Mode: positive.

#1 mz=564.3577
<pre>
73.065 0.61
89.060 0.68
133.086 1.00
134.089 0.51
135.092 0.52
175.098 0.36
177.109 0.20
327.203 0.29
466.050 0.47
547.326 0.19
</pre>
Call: The ion is C24H54NO13+. tR 1.4 min.

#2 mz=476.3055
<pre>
87.041 0.19
89.059 1.00 C4H9O2+
119.085 0.10 C9H11+
268.768 0.13
295.804 0.10
320.118 0.21 C9H22NO11+
359.162 0.16
</pre>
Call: Tentative composition C20H46NO11+. (p = 0.75). tR 1.2 min.

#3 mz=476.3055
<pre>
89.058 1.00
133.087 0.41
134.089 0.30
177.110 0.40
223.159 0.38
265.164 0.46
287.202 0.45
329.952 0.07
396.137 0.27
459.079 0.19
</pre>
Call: Tentative composition C20H46NO11+. Some main peaks are unassigned, so the spectrum may be mixed. tR 1.2 min.

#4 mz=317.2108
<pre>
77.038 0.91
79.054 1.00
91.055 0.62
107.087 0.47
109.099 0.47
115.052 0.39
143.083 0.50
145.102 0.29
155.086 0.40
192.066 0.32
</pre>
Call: Likely formula C20H28O3 ([M+H]+, ion C20H29O3+). tR 1.4 min.

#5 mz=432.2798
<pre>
68.018 0.19
89.060 1.00 C4H9O2+
129.052 0.07
133.085 0.40 C6H13O3+
177.110 0.27
314.804 0.10
331.851 0.13
352.161 0.21
354.220 0.09
415.254 0.12 C18H39O10+
</pre>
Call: Tentative composition C18H42NO10+. A better scan would help confirm this. (p = 0.82). tR 1.3 min.

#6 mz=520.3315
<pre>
89.060 1.00 C4H9O2+ (*CCOCCO)
113.059 0.39 C6H9O2+
133.084 0.57
168.025 0.16
302.875 0.14
324.108 0.08
</pre>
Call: Likely undecaethylene glycol, OCCOCCOCCOCCOCCOCCOCCOCCOCCOCCOCCO (C22H46O12, [M+NH4]+). (p = 0.83). tR 1.3 min.
Chance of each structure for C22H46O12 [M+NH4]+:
  undecaethylene glycol, OCCOCCOCCOCCOCCOCCOCCOCCOCCOCCOCCO (0.83)
  none of these (0.17)

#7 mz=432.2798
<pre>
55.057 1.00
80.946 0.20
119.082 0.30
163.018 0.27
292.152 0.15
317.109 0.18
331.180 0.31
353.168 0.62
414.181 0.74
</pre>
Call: Tentative composition C18H42NO10+. A better scan would help confirm this. Some main peaks are unassigned, so the spectrum may be mixed. tR 1.3 min.

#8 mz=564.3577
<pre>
57.071 0.60 C4H9+
87.041 0.70
89.059 1.00 C4H9O2+
133.087 0.23 C6H13O3+
187.111 0.24 C13H15O+
201.111 0.95 C10H17O4+
270.207 0.50 C15H28NO3+
440.229 0.43
469.477 0.34
549.296 0.29
</pre>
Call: Tentative composition C24H54NO13+. (p = 0.74). tR 1.4 min.

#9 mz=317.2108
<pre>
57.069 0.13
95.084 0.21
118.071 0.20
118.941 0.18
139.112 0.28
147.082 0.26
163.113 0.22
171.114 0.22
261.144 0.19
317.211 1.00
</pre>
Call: The ion is C20H29O3+. tR 1.3 min.

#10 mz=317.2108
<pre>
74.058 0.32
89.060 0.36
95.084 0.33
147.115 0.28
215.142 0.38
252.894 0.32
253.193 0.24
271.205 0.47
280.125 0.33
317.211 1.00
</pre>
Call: The ion is C20H29O3+. tR 1.3 min.

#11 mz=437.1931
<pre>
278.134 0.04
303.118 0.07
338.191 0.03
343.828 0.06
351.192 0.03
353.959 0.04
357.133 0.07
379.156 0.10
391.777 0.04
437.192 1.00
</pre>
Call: Tentative composition C24H30NaO6+. A better scan would help confirm this. tR 1.4 min.

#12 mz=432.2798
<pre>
69.033 0.17 C4H5O+
89.060 1.00 C4H9O2+ (*CCOCCO)
107.086 0.36 C8H11+
120.089 0.15
169.097 0.25
177.147 0.30
275.833 0.11
294.831 0.06
329.141 0.08
335.183 0.10
</pre>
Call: Likely Nonaethylene glycol, OCCOCCOCCOCCOCCOCCOCCOCCOCCO (C18H38O10, [M+NH4]+). A better scan would help confirm this. (p = 0.70). tR 1.3 min.
Chance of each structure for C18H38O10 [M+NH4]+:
  Nonaethylene glycol, OCCOCCOCCOCCOCCOCCOCCOCCOCCO (0.70)
  none of these (0.30)

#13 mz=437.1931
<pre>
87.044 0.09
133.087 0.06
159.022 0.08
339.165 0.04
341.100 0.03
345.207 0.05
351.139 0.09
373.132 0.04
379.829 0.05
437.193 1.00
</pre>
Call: Tentative composition C24H30NaO6+. A better scan would help confirm this. tR 1.4 min.

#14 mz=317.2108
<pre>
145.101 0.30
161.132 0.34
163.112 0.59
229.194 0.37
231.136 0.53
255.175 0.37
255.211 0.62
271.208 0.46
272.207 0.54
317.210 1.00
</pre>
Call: The ion is C20H29O3+. tR 1.4 min.

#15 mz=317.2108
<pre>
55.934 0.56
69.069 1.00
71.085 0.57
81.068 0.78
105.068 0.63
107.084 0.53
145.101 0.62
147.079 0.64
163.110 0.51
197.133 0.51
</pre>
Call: By mass alone: 145.101 C11H13+, 71.085 C5H11+. tR 1.3 min.

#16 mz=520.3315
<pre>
69.071 0.10 C5H9+
87.044 0.39 C4H7O2+
89.060 1.00 C4H9O2+ (*CCOCCO)
110.094 0.17
154.084 0.11
341.832 0.05
372.011 0.04
439.100 0.04
448.293 0.08
487.704 0.08
</pre>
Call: Likely undecaethylene glycol, OCCOCCOCCOCCOCCOCCOCCOCCOCCOCCOCCO (C22H46O12, [M+NH4]+). (p = 0.83). tR 1.3 min.
Chance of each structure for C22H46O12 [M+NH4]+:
  undecaethylene glycol, OCCOCCOCCOCCOCCOCCOCCOCCOCCOCCOCCO (0.83)
  none of these (0.17)

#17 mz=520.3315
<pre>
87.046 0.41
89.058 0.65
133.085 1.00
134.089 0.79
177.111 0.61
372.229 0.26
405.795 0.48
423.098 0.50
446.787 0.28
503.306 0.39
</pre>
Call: Likely undecaethylene glycol, OCCOCCOCCOCCOCCOCCOCCOCCOCCOCCOCCO (C22H46O12, [M+NH4]+). Some main peaks are unassigned, so the spectrum may be mixed. tR 1.3 min.

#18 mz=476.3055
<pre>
87.044 0.37 C4H7O2+
89.059 1.00 C4H9O2+ (*CCOCCO)
133.085 0.04
185.133 0.17 C14H17+
269.139 0.16
294.050 0.42
328.203 0.27
360.150 0.13
380.125 0.32
</pre>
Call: Likely decaethylene glycol, OCCOCCOCCOCCOCCOCCOCCOCCOCCOCCO (C20H42O11, [M+NH4]+). (p = 0.83). tR 1.5 min.
Chance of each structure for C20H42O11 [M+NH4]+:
  decaethylene glycol, OCCOCCOCCOCCOCCOCCOCCOCCOCCOCCO (0.83)
  none of these (0.17)

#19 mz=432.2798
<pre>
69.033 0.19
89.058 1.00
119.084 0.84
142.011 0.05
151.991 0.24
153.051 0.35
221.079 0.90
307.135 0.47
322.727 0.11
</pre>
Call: Tentative composition C18H42NO10+. A better scan would help confirm this. Some main peaks are unassigned, so the spectrum may be mixed. tR 1.4 min.

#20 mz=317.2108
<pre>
57.069 0.39
88.076 0.42
91.055 0.67 C7H7+
94.073 0.38
117.071 0.47 C9H9+
119.085 1.00 C9H11+
121.103 0.31
149.095 0.53 C10H13O+
161.133 0.38 C12H17+
274.818 0.30
</pre>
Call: Likely formula C20H28O3 ([M+H]+, ion C20H29O3+). (p = 0.73). tR 1.3 min.
Chance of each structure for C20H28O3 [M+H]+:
  5,6-epoxyretinoate, CC(C=CC12OC1(C)CCCC2(C)C)=CC=CC(C)=CC(=O)O (0.09)
  18-hydroxyretinoate, CC(C=CC1=C(CO)CCCC1(C)C)=CC=CC(C)=CC(=O)O (0.07)
  none of these (0.84)

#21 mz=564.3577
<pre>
71.083 0.07
89.060 0.44 C4H9O2+
133.086 1.00 C6H13O3+
201.090 0.19 C13H13O2+
265.164 0.12 C12H25O6+
487.215 0.08
534.091 0.07
536.342 0.15
547.334 0.12 C24H51O13+
548.333 0.17
</pre>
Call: Tentatively dodecaethylene glycol, OCCOCCOCCOCCOCCOCCOCCOCCOCCOCCOCCOCCO or a related isomer (C24H50O13, [M+NH4]+). (p = 0.65). tR 1.4 min.
Chance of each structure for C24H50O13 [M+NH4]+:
  dodecaethylene glycol, OCCOCCOCCOCCOCCOCCOCCOCCOCCOCCOCCOCCO (0.38)
  none of these (0.62)

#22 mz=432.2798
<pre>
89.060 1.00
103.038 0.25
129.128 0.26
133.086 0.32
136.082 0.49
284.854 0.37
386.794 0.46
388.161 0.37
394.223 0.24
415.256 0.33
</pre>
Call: Tentative composition C18H42NO10+. A better scan would help confirm this. tR 1.4 min.

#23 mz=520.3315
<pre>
89.059 0.32 C4H9O2+
90.977 0.23
91.075 0.67 C4H11O2+
105.103 0.18
177.112 1.00 C8H17O4+
225.021 0.49
228.036 0.19
418.247 0.19
503.304 0.21 C22H47O12+
504.300 0.22 C21H46NO12+
</pre>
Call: Tentative composition C22H50NO12+. (p = 0.74). tR 1.2 min.

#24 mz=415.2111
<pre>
77.038 0.16 C6H5+
82.980 0.22
91.054 0.57 C7H7+
92.060 0.24
102.044 0.18
103.055 0.28 C8H7+
117.070 0.21 C9H9+
119.085 1.00 C9H11+
128.948 0.24
133.066 0.27
</pre>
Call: Tentative composition C24H31O6+. (p = 0.85). tR 1.5 min.
Chance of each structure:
  Dimethyldibenzylidene sorbitol, Cc1ccc(C2OC3COC(c4ccc(C)c(C)c4)OC3C(C(O)CO)O2)cc1C as [M+H]+ (0.11)
  Schizandrin, COc1cc2c(c(OC)c1OC)-c1c(cc(OC)c(OC)c1OC)CC(C)(O)C(C)C2 as [M+H-H2O]+ (0.08)
  CCc1ccc(C2OC3COC(c4ccc(CC)cc4)OC3C(C(O)CO)O2)cc1 as [M+H]+ (0.06)
  none of these (0.75)

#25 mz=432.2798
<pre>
89.060 1.00 C4H9O2+
91.041 0.07
133.085 0.45 C6H13O3+
305.068 0.11
312.200 0.09
368.824 0.13
370.177 0.06
394.183 0.08
417.235 0.10
417.733 0.04
</pre>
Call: Tentative composition C18H42NO10+. (p = 0.70). tR 1.3 min.

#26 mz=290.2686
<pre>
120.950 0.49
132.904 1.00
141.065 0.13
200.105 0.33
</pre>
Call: Tentative composition C16H36NO3+. A better scan would help confirm this. Some main peaks are unassigned, so the spectrum may be mixed. tR 1.2 min.

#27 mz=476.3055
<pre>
67.015 0.08
89.060 1.00 C4H9O2+ (*CCOCCO)
150.962 0.29
211.849 0.15
248.065 0.11
283.059 0.26
293.170 0.08
401.125 0.08
</pre>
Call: Likely decaethylene glycol, OCCOCCOCCOCCOCCOCCOCCOCCOCCOCCO (C20H42O11, [M+NH4]+). (p = 0.75). tR 1.4 min.
Chance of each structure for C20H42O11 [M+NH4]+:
  decaethylene glycol, OCCOCCOCCOCCOCCOCCOCCOCCOCCOCCO (0.75)
  none of these (0.25)

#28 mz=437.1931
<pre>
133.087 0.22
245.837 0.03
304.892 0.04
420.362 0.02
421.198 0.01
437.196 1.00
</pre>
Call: Tentative composition C24H30NaO6+. A better scan would help confirm this. tR 1.3 min.

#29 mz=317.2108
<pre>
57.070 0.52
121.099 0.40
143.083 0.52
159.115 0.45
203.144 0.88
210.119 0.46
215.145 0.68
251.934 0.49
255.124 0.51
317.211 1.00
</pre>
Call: The ion is C20H29O3+. Some main peaks are unassigned, so the spectrum may be mixed. tR 1.3 min.

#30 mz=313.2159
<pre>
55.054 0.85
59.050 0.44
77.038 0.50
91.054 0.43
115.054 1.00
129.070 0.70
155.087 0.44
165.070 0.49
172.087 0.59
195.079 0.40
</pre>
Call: By mass alone: 129.070 C10H9+, 115.054 C9H7+, 91.054 C7H7+, 59.050 C3H7O+, 55.054 C4H7+. Often a marker: 91.054 (benzyl or tropylium); isomers are possible. tR 1.4 min.

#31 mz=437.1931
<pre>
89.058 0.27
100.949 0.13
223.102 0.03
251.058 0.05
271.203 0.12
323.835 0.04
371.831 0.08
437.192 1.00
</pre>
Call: Tentative composition C24H30NaO6+. A better scan would help confirm this. tR 1.5 min.

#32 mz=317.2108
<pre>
69.071 0.34 C5H9+
77.037 0.42
79.053 0.28 C6H7+
91.054 0.62 C7H7+
109.101 0.34 C8H13+
128.061 1.00 C10H8+•
129.068 0.28
131.085 0.50 C10H11+
141.070 0.34 C11H9+
145.106 0.34
</pre>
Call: Likely formula C20H28O3 ([M+H]+, ion C20H29O3+). (p = 0.80). tR 1.3 min.
Chance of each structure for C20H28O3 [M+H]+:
  15-deoxy-PGJ2, CCCCCC=CC=C1C(=O)C=CC1CC=CCCCC(=O)O (0.24)
  12-deoxy-J2-IsoP, CCCCCC=CCC=CC=C1C(=O)C=CC1CCCC(=O)O (0.05)
  Cespitolide, C=C1CCC2OC2(C)CCC2C(=CC=CC(C)C)C(=O)OCC12 (0.03)
  none of these (0.68)

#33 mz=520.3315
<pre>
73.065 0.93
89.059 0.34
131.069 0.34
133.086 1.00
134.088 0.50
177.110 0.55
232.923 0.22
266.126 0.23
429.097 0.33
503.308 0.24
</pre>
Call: Likely undecaethylene glycol, OCCOCCOCCOCCOCCOCCOCCOCCOCCOCCOCCO (C22H46O12, [M+NH4]+). tR 1.3 min.

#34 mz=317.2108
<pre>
55.053 0.46
67.054 0.84 C5H7+
79.054 0.24 C6H7+
88.077 0.30
91.052 0.46
93.069 0.56 C7H9+
133.102 1.00 C10H13+
139.985 0.35
157.100 0.22 C12H13+
166.076 0.42
</pre>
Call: Likely formula C20H28O3 ([M+H]+, ion C20H29O3+). (p = 0.72). tR 1.3 min.
Chance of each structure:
  PGI2, CCCCCC(O)C=CC1C(O)CC2OC(=CCCCC(=O)O)CC21 as [M+H-2H2O]+ (0.09)
  15-deoxy-PGJ2, CCCCCC=CC=C1C(=O)C=CC1CC=CCCCC(=O)O as [M+H]+ (0.03)
  none of these (0.88)

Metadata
Organism or sample type: Tunicata
Acquired on: 6545 Q-TOF LC/MS
Preparation in this study: Tunicate extracts, some SPE fractions, analysed on an Agilent 6545 Q-TOF LC/MS.
Material: tunicate
Method: Agilent 6545 Q-TOF LC/MS
Data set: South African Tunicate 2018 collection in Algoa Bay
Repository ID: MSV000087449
